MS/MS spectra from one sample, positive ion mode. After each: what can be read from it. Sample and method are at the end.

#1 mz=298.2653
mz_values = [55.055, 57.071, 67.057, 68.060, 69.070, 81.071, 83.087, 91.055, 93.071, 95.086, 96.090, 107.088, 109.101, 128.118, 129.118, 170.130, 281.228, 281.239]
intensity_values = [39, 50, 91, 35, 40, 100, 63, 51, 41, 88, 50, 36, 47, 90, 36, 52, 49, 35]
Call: Mass differences fit NH3 to 281.239. Ion formula probably C18H34NO2+. What was isolated is the M+2 isotope of that ion. Confidence 0.53. Observed at 7.0 min.

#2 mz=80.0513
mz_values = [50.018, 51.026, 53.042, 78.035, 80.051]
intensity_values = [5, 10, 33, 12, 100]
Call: Mass differences fit HCN to 53.042. Ion formula C5H6N+; adduct and structure open. Observed at 6.9 min.

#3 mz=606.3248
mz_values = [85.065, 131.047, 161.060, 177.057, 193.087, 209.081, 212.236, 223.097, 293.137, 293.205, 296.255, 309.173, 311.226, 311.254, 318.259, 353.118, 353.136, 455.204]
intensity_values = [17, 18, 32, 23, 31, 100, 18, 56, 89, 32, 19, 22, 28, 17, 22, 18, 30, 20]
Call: Ion formula probably C32H48NO10+. A better scan would help confirm this. Confidence 0.90. Observed at 7.0 min.

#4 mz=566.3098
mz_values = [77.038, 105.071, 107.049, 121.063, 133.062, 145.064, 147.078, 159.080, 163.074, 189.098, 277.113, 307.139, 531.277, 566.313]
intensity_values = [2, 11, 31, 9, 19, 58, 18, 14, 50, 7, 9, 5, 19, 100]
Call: Mass differences fit H2O + NH3 to 531.277. Candidate ion formulas, none certain: C31H45NNaO7+ 0.08. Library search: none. Observed at 6.9 min.

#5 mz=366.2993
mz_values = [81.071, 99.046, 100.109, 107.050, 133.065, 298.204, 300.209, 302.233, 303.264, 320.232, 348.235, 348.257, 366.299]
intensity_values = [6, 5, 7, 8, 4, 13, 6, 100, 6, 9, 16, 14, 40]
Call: Ion formula probably C20H41NNaO3+. Another ion of the same compound would help confirm this. Some main peaks are unassigned, so the spectrum may be mixed. Observed at 7.0 min.

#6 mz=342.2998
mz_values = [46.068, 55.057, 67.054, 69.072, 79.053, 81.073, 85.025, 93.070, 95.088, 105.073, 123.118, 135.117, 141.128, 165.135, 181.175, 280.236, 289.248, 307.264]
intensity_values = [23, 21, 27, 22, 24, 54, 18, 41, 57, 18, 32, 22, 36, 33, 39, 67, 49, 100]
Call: Mass differences fit H2O + NH3 to 307.264. Ion formula probably C20H40NO3+. Some main peaks are unassigned, so the spectrum may be mixed. Observed at 6.9 min.

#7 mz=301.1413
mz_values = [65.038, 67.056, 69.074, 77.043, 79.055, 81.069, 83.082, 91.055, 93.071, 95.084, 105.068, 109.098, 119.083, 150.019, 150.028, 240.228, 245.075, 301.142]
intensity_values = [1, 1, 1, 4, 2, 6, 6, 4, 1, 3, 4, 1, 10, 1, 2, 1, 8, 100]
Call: Ion formula probably C16H22NaO4+. A better scan would help confirm this. Confidence 0.68. Observed at 7.0 min.

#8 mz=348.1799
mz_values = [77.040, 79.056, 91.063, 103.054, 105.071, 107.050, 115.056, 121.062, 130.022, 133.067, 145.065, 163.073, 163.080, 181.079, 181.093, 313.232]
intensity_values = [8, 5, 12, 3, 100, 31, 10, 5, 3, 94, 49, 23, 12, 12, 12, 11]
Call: C19H26NO5+; most likely C19H22O5 as [M+NH4]+. No structure assigned. Confidence 0.71. Observed at 7.0 min.
Ranked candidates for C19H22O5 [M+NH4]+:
9% OCC(O)COc1ccc(Cc2ccc(OCC3CO3)cc2)cc1
6% OCC(O)COc1ccccc1Cc1ccccc1OCC1CO1
5% OCC(O)COc1ccccc1Cc1ccc(OCC2CO2)cc1
80% other

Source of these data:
Mass spectrometer: TripleTOF 5600
Run type: pooled QC
Method: positive mode, TripleTOF 5600
Dataset: Nitrogen deposition soil samples
